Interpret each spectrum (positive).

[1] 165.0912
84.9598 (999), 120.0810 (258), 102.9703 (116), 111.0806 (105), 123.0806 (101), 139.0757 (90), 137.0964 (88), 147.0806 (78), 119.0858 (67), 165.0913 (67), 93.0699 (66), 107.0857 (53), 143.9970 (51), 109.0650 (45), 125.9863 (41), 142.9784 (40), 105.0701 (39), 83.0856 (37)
Losses from the precursor: C2H2O to 123.0806. Low-mass fragments fit 139.0757 C8H11O2+, 137.0964 C9H13O+, 123.0806 C8H11O+, 120.0810 C8H10N+, 119.0858 C9H11+, 111.0806 C7H11O+, 107.0857 C8H11+, 93.0699 C7H9+. Commonly read as 120.0810 (phenylalanine immonium), though other structures fit. No formula scored well. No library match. Elutes at 2.1 min.

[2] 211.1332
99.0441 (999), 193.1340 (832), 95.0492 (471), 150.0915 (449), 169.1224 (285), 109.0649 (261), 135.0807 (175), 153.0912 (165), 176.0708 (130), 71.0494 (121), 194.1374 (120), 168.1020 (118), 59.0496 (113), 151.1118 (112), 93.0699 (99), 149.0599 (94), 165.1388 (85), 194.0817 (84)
Ion C12H19O3+, likely [M+H]+ of C12H18O3; structure open. Elutes at 2.1 min.
Peak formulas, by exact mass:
- 169.1224: C10H17O2+ (loss of C2H2O)
- 153.0912: C9H13O2+ (loss of C3H6O)
- 151.1118: C10H15O+ (loss of C2H4O2)
- 149.0599: C9H9O2+ (loss of C3H10O)
- 135.0807: C9H11O+ (loss of C3H8O2)
- 109.0649: C7H9O+ (loss of C5H10O2)
- 99.0441: C5H7O2+ (loss of C7H12O)
- 95.0492: C6H7O+ (loss of C6H12O2)
- 93.0699: C7H9+ (loss of C5H10O3)
- 71.0494: C4H7O+ (loss of C8H12O2)
- 59.0496: C3H7O+ (loss of C9H12O2)

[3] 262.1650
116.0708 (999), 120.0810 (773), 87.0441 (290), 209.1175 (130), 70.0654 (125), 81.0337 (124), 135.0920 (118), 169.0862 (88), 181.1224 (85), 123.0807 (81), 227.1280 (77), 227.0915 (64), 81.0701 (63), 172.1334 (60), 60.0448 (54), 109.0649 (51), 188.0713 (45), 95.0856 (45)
Ion formula probably C12H24NO5+. Elutes at 2.1 min.
Peak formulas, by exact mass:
- 227.1280: C12H19O4+ (loss of H2O + NH3)
- 209.1175: C12H17O3+ (loss of 2 H2O + NH3)
- 181.1224: C11H17O2+ (loss of CH7NO3)
- 172.1334: C9H18NO2+ (loss of C3H6O3)
- 169.0862: C9H13O3+ (loss of C3H11NO2)
- 123.0807: C8H11O+ (loss of C4H13NO4)
- 109.0649: C7H9O+ (loss of C5H15NO4)
- 95.0856: C7H11+ (loss of C5H13NO5)
- 87.0441: C4H7O2+ (loss of C8H17NO3)
- 81.0701: C6H9+ (loss of C6H15NO5)
- 81.0337: C5H5O+ (loss of C7H19NO4)

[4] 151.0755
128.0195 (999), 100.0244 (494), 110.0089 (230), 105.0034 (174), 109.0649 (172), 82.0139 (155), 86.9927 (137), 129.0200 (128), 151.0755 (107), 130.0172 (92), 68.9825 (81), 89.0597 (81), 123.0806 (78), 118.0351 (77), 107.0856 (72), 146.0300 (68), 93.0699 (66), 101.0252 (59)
The ion is C9H11O2+. May be an in-source fragment. Much of the strong signal is not assigned to this ion. Elutes at 2.0 min.

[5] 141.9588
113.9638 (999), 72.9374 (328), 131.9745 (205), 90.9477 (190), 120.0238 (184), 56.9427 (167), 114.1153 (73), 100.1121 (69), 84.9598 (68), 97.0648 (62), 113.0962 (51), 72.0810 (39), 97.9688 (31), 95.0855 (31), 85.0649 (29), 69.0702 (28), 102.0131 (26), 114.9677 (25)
Likely inorganic or metal-containing ion. Elutes at 2.0 min.

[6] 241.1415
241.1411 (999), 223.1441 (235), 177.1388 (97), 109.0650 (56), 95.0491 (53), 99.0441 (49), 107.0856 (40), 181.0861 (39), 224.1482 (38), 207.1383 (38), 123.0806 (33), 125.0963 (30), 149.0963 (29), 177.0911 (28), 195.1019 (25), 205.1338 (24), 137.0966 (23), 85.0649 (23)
Low-mass fragments fit 99.0441 C5H7O2+, 95.0491 C6H7O+, 85.0649 C5H9O+. No formula scored well. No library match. Elutes at 2.1 min.

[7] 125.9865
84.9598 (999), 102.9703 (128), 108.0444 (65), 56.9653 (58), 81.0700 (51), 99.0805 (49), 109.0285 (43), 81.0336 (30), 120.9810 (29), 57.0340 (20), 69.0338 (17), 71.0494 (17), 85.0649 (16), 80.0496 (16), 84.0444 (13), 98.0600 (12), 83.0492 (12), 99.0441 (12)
Probably not a sample metabolite as such: calcium adduct ion, CaC3H4NO2+. Elutes at 2.0 min.

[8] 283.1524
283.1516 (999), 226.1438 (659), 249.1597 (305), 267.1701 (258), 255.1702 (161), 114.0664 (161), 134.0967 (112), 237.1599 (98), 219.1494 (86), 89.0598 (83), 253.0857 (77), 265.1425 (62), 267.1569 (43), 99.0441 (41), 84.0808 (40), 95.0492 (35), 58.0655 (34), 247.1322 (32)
Ion formula probably C13H24NaO5+. A better scan would help confirm this. Much of the strong signal is not assigned to this ion. Elutes at 2.1 min.
